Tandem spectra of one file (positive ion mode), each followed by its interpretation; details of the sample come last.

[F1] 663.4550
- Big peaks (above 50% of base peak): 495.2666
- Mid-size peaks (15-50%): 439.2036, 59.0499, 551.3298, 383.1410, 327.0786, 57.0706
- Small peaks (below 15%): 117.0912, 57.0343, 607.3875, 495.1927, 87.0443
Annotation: By mass alone: 117.0912 C6H13O2+, 87.0443 C4H7O2+, 57.0706 C4H9+. RT 750 s.

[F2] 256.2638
- Big peaks (above 50% of base peak): 256.2639 [C16H34NO+ (precursor)]
- Small peaks (below 15%): 88.0760 [C4H10NO+], 57.0706 [C4H9+], 102.0918 [C5H12NO+], 83.0862 [C6H11+], 64.9930, 85.9970, 74.0603 [C3H8NO+]
Annotation: [M+H]+ of C16H33NO; probably Palmitamide, CCCCCCCCCCCCCCCC(N)=O or a near isomer. Likely class: Fatty Acyls. RT 751 s.
Structure candidates for C16H33NO [M+H]+, most likely first: Palmitamide, CCCCCCCCCCCCCCCC(N)=O, p=0.82 | something else, p=0.18

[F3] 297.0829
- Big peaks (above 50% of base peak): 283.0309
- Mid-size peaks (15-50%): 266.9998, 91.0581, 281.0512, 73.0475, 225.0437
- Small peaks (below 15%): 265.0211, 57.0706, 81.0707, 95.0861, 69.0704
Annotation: By mass alone: 81.0707 C6H9+, 57.0706 C4H9+. RT 737 s.

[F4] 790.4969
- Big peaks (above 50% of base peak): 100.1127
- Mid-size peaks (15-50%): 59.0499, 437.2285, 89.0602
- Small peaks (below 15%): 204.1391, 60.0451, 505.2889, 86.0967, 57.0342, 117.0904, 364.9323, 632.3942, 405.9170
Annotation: By mass alone: 100.1127 C6H14N+, 89.0602 C4H9O2+, 86.0967 C5H12N+, 60.0451 C2H6NO+, 57.0342 C3H5O+. Possible markers: 89.0602 (polyethylene glycol unit). RT 734 s.

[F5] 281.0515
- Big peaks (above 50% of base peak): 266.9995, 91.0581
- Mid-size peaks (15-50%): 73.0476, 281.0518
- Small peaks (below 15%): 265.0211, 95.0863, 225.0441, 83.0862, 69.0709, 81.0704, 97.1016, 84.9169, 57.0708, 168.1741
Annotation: Reads as siloxane background ion. RT 736 s.

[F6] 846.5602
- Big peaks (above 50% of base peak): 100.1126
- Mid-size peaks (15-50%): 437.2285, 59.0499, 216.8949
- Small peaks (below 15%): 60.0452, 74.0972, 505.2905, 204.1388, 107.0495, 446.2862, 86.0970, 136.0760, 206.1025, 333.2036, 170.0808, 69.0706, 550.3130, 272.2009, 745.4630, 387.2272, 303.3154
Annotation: By mass alone: 136.0760 C8H10NO+, 107.0495 C7H7O+, 100.1126 C6H14N+, 86.0970 C5H12N+, 74.0972 C4H12N+, 69.0706 C5H9+. RT 735 s.

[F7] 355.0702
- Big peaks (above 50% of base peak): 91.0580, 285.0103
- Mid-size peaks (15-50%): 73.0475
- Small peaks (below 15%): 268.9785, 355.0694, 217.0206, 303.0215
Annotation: Reads as siloxane background ion. RT 737 s.

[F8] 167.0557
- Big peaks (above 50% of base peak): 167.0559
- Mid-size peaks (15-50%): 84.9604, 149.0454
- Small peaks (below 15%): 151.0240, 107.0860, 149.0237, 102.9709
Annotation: Neutral losses: H2O to 149.0454. By mass alone: 149.0454 C5H9O5+. RT 738 s.

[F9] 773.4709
- Big peaks (above 50% of base peak): 100.1126 [C6H14N+]
- Mid-size peaks (15-50%): 59.0499 [C3H7O+], 437.2303 [C22H33N2O7+], 60.0452 [C2H6NO+]
- Small peaks (below 15%): 505.2897 [C22H41N4O9+], 86.0970 [C5H12N+], 117.0913 [C6H13O2+], 107.0495 [C7H7O+], 204.1389 [C13H18NO+], 57.0343 [C3H5O+], 87.0446 [C4H7O2+], 74.0972 [C4H12N+], 136.0760 [C8H10NO+], 188.0915, 97.0652 [C6H9O+], 550.3111, 170.0815 [C8H12NO3+], 69.0705 [C5H9+], 618.3766 [C33H52N3O8+], 175.1335 [C9H19O3+]
Annotation: Tentative composition C41H65N4O10+. RT 731 s.
Structure candidates for C41H64N4O10 [M+H]+, most likely first: Cymodepsipeptide, CC(C)=CCOc1ccc(CC2NC(=O)C(CC(C)C)OC(=O)C(C(C)C)OC(=O)C(CO)NC(=O)C(CC(C)C)NC(=O)C(CC(C)C)N(C)C2=O)cc1, p=0.10 | something else, p=0.90

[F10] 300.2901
- Big peaks (above 50% of base peak): 62.0608 [C2H8NO+]
- Small peaks (below 15%): 71.0864 [C5H11+], 57.0707 [C4H9+], 283.2640 [C18H35O2+], 85.1017 [C6H13+], 95.0861 [C7H11+], 282.2788
Annotation: [M+H]+ of C18H37NO2; probably Palmitoylethanolamide, CCCCCCCCCCCCCCCC(=O)NCCO or a near isomer. Likely class: Organonitrogen compounds. RT 734 s.
Structure candidates for C18H37NO2 [M+H]+, most likely first: Palmitoylethanolamide, CCCCCCCCCCCCCCCC(=O)NCCO, p=0.88 | something else, p=0.12

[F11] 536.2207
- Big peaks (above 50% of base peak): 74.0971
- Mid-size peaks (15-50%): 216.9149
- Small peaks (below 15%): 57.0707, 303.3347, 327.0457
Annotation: Reads as siloxane background ion. This scan alone may not settle the call. RT 740 s.

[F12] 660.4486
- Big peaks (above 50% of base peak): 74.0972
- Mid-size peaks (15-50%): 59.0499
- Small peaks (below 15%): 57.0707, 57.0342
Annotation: By mass alone: 74.0972 C4H12N+, 57.0342 C3H5O+. RT 731 s.

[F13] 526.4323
- Big peaks (above 50% of base peak): 89.0603
- Mid-size peaks (15-50%): 133.0863, 217.0356, 71.0863 [C5H11+]
- Small peaks (below 15%): 57.0708 [C4H9+], 217.0097, 303.3227, 74.0972, 177.1131, 293.2998, 219.0829, 327.2003, 103.9619, 73.0656 [C4H9O+], 157.1614, 85.1017 [C6H13+]
Annotation: Tentatively CCCCCCCCCCCCCOCCOCCOCCOCCOCCOCCOCCO or a related isomer (C27H56O8, [M+NH4]+). Likely class: Organooxygen compounds. RT 743 s.
Structure candidates for C27H56O8 [M+NH4]+, most likely first: CCCCCCCCCCCCCOCCOCCOCCOCCOCCOCCOCCO, p=0.66 | CC(C)CCCCCCCCCCOCCOCCOCCOCCOCCOCCOCCO, p=0.04 | something else, p=0.30

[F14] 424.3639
- Big peaks (above 50% of base peak): 89.0605
- Mid-size peaks (15-50%): 133.0863, 71.0863 [C5H11+], 57.0706 [C4H9+], 85.1018 [C6H13+]
- Small peaks (below 15%): 303.3169, 177.1129, 74.0972, 239.1504 [C10H23O6+], 97.9571
Annotation: Tentatively Laureth-5, CCCCCCCCCCCCOCCOCCOCCOCCOCCO or a related isomer (C22H46O6, [M+NH4]+). Likely class: Organooxygen compounds. RT 731 s.
Structure candidates for C22H46O6 [M+NH4]+, most likely first: Laureth-5, CCCCCCCCCCCCOCCOCCOCCOCCOCCO, p=0.67 | CCCCCC(C)CCCCCOCCOCCOCCOCCOCCO, p=0.07 | CCCCCCCCC(C)CCOCCOCCOCCOCCOCCO, p=0.06 | CCCCCCC(C)CCCCOCCOCCOCCOCCOCCO, p=0.03 | something else, p=0.17

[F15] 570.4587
- Big peaks (above 50% of base peak): 89.0603 [C4H9O2+]
- Mid-size peaks (15-50%): 133.0863 [C6H13O3+]
- Small peaks (below 15%): 59.0499 [C3H7O+], 74.0970, 303.3291, 177.1121 [C8H17O4+], 248.1889, 315.2597, 142.8852
Annotation: Tentative composition C29H64NO9+. Likely class: Organooxygen compounds. RT 736 s.
Structure candidates for C29H60O9 [M+NH4]+, most likely first: CCCCCCCCCCCCCOCCOCCOCCOCCOCCOCCOCCOCCO, p=0.19 | something else, p=0.81

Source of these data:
Instrument: Q Exactive HF
Preparation in this study: Methanol extract or standards injected on Kinetex C18 micro-flow column (150x1 mm) with water/acetonitrile 0.1% formic acid gradient; post-column ammonium acetate make-up and chymotrypsin infusion; Q Exactive HF, positive mode.
Run type: standard
Title: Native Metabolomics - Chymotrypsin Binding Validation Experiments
